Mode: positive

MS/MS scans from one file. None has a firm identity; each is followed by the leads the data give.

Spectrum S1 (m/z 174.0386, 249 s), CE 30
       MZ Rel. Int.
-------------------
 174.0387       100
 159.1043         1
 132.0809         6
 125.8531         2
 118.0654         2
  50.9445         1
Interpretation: Composition C5H5N5NaO+; not identified further. This ion alone may not settle the call.

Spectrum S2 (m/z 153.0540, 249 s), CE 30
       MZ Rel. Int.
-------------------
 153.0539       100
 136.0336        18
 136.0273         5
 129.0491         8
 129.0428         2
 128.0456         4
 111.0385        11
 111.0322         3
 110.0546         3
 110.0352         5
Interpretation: Neutral losses: NH3 to 136.0273. Low-mass fragments fit 110.0352 C4H4N3O+.

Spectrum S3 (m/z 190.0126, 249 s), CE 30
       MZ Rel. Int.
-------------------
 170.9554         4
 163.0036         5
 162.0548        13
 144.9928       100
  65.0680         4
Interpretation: Composition C5H5KN5O+; not identified further. This ion alone may not settle the call.

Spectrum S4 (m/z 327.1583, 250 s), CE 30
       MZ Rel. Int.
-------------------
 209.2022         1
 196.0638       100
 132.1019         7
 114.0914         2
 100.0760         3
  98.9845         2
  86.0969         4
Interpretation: Formula candidates: C12H27N2O6S+ (score 0.76, explains 88%). The first would be C12H26N2O6S as [M+H]+. If C12H27N2O6S+: fragments: 196.0638 C6H14NO4S+, 132.1019 C6H14NO2+, 86.0969 C5H12N+.

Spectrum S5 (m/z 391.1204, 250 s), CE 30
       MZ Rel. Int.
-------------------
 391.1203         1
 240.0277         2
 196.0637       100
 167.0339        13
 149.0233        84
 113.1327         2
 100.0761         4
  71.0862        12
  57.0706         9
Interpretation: The ion at 196.0637 would be the monomer if this is a proton-bound dimer. Low-mass fragments fit 149.0233 C8H5O3+, 71.0862 C5H11+.

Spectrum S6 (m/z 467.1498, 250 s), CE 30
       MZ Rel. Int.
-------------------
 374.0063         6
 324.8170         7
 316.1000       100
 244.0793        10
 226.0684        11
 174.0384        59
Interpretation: No annotation.

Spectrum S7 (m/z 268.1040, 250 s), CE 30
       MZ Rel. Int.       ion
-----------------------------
 153.0406         2
 152.0567       100 C5H6N5O+ (*n1cnc2c(O)nc(=N)[nH]c21)
 117.0549         3
  99.0445         1
  73.0289         1
Interpretation: [M+H]+ of C10H13N5O4, probably 2'-Deoxyguanosine, N=c1nc(O)c2ncn(C3CC(O)C(CO)O3)c2[nH]1.
Ranked candidates for C10H13N5O4 [M+H]+: 0.81 2'-Deoxyguanosine, N=c1nc(O)c2ncn(C3CC(O)C(CO)O3)c2[nH]1 | 0.05 Nc1nc(=O)[nH]c2c1ncn2C1CC(O)C(CO)O1 | 0.14 something else

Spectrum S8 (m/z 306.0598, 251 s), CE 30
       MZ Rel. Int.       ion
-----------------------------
 306.0597       100 C10H13KN5O4+ (precursor)
 285.9267         2
 249.9445         3
 203.7976         3
 202.8016         2
 190.0125        65 C5H5KN5O+
 175.1938         3
 137.9656         3
 116.0999         3
 113.0598         3 C6H9O2+
  76.8834         2
Interpretation: [M+K]+ of C10H13N5O4, probably 2'-Deoxyguanosine, N=c1nc(O)c2ncn(C3CC(O)C(CO)O3)c2[nH]1. This ion alone may not settle the call.

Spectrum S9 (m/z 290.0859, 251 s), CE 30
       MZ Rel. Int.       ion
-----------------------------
 290.0859        21 C10H13N5NaO4+ (precursor)
 267.0580         2
 174.0385       100 C5H5N5NaO+
 122.0714         1
Interpretation: [M+Na]+ of C10H13N5O4, probably 2'-Deoxyguanosine, N=c1nc(O)c2ncn(C3CC(O)C(CO)O3)c2[nH]1. This ion alone may not settle the call.

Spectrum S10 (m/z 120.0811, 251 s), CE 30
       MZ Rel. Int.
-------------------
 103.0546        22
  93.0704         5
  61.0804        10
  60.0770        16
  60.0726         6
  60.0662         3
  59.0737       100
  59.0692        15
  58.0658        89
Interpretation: Neutral losses: NH3 to 103.0546. Low-mass fragments fit 103.0546 C8H7+, 93.0704 C7H9+.

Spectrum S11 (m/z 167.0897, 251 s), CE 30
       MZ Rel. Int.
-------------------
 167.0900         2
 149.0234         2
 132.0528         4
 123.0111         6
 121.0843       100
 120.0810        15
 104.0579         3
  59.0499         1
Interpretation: Composition C9H12NO2+; not identified further. The selected precursor is its M+1 isotope peak.

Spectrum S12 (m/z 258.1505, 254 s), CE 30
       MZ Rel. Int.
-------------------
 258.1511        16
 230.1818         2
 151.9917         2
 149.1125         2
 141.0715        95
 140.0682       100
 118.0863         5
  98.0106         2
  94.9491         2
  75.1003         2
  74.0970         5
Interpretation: Composition C10H22N2NaO4+; not identified further. The selected precursor is its M+1 isotope peak.

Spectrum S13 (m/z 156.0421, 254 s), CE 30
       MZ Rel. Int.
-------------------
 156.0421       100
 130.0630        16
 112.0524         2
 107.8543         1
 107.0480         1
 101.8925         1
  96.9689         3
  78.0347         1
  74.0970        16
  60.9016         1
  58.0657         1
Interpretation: Neutral losses: CO2 to 112.0524, C3H9N to 96.9689. Low-mass fragments fit 58.0657 C3H8N+.

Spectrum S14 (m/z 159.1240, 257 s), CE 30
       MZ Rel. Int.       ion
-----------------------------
 159.1236        34 C6H15N4O+ (precursor)
 148.9770         3
 142.0974        24 C6H12N3O+ (loss of NH3)
 131.1287         2
 131.0855        14
 119.0853         2
 117.1024         6 C5H13N2O+ (loss of CH2N2)
 117.0700         8
 115.0866         3
 114.1027         3
 114.0551        38
 113.1153         1
 103.0950         1
 100.0760        59 C5H10NO+ (loss of CH5N3)
  99.0921        10 C5H11N2+ (loss of CH4N2O)
  98.0600         2
  91.0545         3
  85.0007         1
  72.0813         6 C4H10N+ (loss of C2H5N3O)
  72.0450       100 C3H6NO+ (loss of C3H9N3)
  70.0294         7 C3H4NO+ (loss of C3H11N3)
  63.9486         1
  60.0563         3
  58.0294         3
Interpretation: Likely formula C6H14N4O ([M+H]+, ion C6H15N4O+).

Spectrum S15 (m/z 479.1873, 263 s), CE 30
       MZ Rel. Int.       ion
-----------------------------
 416.2498         2
 218.0633         2
 204.0865        78 C8H14NO5+
 196.9920         2
 186.0759        33 C8H12NO4+
 168.0655        38 C8H10NO3+
 144.0653        24 C6H10NO3+
 138.0549       100 C7H8NO2+
 126.0551        26 C6H8NO2+
  98.0605         3
  96.0447         4
  84.0448         6 C4H6NO+
Interpretation: [M+H-H2O]+ of C19H32N2O13; probably (NAG)(NAM)-None, CC(=O)NC1C(OC2C(CO)OC(O)C(NC(C)=O)C2OC(C)C(=O)O)OC(CO)C(O)C1O or a near isomer.
Ranked candidates: 0.48 (NAG)(NAM)-None, CC(=O)NC1C(OC2C(CO)OC(O)C(NC(C)=O)C2OC(C)C(=O)O)OC(CO)C(O)C1O as [M+H-H2O]+ | 0.07 (NAG)(anNAM)-None, CC(=O)NC1C(OC2C3COC(O3)C(NC(C)=O)C2OC(C)C(=O)O)OC(CO)C(O)C1O as [M+H]+ | 0.07 beta-MurNAc-(1->4)-GlcpNAc, CC(=O)NC1C(O)OC(CO)C(OC2OC(CO)C(O)C(OC(C)C(=O)O)C2NC(C)=O)C1O as [M+H-H2O]+ | 0.03 CC(=O)NC1C(OC(=O)C(C)OC2C(O)C(CO)OC(O)C2NC(C)=O)OC(CO)C(O)C1O as [M+H-H2O]+ | 0.35 something else
